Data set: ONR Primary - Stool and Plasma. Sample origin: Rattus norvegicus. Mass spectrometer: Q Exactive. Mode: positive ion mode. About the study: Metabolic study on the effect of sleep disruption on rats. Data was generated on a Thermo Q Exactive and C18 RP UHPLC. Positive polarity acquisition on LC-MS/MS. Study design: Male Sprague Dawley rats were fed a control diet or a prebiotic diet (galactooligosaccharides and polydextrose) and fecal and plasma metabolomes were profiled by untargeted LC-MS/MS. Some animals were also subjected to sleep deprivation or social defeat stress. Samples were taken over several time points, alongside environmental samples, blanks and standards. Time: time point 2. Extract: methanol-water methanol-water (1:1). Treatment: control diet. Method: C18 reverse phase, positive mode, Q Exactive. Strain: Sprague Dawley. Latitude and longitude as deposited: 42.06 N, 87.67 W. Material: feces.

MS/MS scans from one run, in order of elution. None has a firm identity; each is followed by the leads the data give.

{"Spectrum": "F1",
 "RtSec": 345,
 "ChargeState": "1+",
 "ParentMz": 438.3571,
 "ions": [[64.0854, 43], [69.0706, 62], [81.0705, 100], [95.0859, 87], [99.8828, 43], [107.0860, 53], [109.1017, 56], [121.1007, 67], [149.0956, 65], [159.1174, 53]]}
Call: Likely formula C26H44O4 ([M+NH4]+, ion C26H48NO4+).
Peak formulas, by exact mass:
159.1174 C12H15+
149.0956 C10H13O+
121.1007 C9H13+
109.1017 C8H13+
107.0860 C8H11+
95.0859 C7H11+
81.0705 C6H9+
69.0706 C5H9+

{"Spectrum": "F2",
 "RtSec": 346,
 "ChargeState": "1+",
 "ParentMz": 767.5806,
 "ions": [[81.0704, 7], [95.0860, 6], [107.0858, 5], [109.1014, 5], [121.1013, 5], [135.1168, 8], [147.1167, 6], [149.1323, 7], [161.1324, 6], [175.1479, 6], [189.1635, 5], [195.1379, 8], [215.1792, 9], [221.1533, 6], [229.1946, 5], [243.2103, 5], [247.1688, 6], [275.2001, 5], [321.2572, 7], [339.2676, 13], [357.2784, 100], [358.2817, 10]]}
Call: Tentatively CC(CCC(=O)OC1CCC2(C)C(CCC3C2CC(O)C2(C)C(C(C)CCC(=O)O)CCC32)C1)C1CCC2C3CCC4CC(O)CCC4(C)C3CC(O)C12C or a related isomer (C48H78O7, [M+H]+). Class: Steroids and steroid derivatives.
Peak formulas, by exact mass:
357.2784 C24H37O2+
339.2676 C24H35O+
321.2572 C24H33+
275.2001 C18H27O2+
247.1688 C16H23O2+
243.2103 C18H27+
229.1946 C17H25+
221.1533 C14H21O2+
215.1792 C16H23+
195.1379 C12H19O2+
189.1635 C14H21+
175.1479 C13H19+
161.1324 C12H17+
149.1323 C11H17+
147.1167 C11H15+
135.1168 C10H15+
121.1013 C9H13+
109.1014 C8H13+
107.0858 C8H11+
95.0860 C7H11+
81.0704 C6H9+

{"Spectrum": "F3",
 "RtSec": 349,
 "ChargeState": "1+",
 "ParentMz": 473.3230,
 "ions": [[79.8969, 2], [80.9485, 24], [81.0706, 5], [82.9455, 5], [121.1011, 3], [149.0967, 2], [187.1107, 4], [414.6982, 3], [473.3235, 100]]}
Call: Ion formula C27H46NaO5+; adduct and structure open. This ion alone may not settle the call.

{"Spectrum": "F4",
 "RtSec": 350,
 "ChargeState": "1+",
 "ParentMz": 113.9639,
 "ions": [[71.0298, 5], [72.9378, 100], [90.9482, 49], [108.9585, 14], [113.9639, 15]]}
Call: Likely iron adduct ion: FeC2H4NO+.

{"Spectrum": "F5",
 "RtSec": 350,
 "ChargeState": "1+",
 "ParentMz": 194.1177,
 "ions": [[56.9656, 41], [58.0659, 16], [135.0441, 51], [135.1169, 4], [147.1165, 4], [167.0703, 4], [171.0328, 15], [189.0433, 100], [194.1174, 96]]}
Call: Ion formula C11H16NO2+; adduct and structure open.

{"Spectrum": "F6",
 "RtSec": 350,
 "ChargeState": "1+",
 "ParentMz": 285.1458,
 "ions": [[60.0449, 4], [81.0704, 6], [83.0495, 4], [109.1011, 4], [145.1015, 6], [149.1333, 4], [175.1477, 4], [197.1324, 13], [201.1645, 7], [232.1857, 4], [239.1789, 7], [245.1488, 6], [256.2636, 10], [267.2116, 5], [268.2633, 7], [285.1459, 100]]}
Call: Tentative composition C16H22NaO3+. This scan alone may not settle the call.
Ranked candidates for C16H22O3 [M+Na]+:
17% fencibutirol, CCC(C(=O)O)C1(O)CCC(c2ccccc2)CC1
83% none of these
Peak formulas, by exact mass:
285.1459 C16H22NaO3+ (precursor)
201.1645 C15H21+ (loss of CHNaO3)
197.1324 C15H17+ (loss of CH5NaO3)
175.1477 C13H19+
149.1333 C11H17+
145.1015 C11H13+
109.1011 C8H13+
83.0495 C5H7O+
81.0704 C6H9+

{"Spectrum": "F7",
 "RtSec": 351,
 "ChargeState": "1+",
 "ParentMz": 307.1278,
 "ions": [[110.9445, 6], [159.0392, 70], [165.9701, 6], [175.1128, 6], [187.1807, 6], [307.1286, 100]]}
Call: Tentative composition C14H16N6NaO+.
Ranked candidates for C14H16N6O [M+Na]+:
30% Siguazodan, CN=C(NC#N)Nc1ccc(C2=NNC(=O)CC2C)cc1
70% none of these

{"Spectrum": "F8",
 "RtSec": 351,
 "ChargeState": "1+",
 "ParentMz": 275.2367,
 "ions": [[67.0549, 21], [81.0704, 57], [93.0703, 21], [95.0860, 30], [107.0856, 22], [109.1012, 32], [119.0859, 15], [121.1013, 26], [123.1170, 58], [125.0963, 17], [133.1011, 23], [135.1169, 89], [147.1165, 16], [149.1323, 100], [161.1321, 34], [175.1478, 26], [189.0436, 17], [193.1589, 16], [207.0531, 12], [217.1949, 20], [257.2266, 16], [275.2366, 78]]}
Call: Losses from the precursor: H2O to 257.2266. Fragments with one fitting formula: 149.1323 C11H17+, 135.1169 C10H15+, 133.1011 C10H13+, 125.0963 C8H13O+, 123.1170 C9H15+, 121.1013 C9H13+, 119.0859 C9H11+, 109.1012 C8H13+, 107.0856 C8H11+, 95.0860 C7H11+, 93.0703 C7H9+, 81.0704 C6H9+, 67.0549 C5H7+.
